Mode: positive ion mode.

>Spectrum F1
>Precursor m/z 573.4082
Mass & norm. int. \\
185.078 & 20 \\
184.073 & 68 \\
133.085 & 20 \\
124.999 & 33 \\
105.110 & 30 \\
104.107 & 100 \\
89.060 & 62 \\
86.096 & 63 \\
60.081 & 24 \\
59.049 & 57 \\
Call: Low-mass fragments fit 104.107 C5H14NO+, 89.060 C4H9O2+, 86.096 C5H12N+, 60.081 C3H10N+, 59.049 C3H7O+. Possible markers: 104.107 (choline), 89.060 (polyethylene glycol unit). Elutes at 446 s.

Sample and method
Organism or sample type: Mus musculus
Instrument: Q Exactive
Extract: 70% methanol
Material: blood serum
Genotype: Baat knockout
Study: BAAT knockout mouse metabolome
Repository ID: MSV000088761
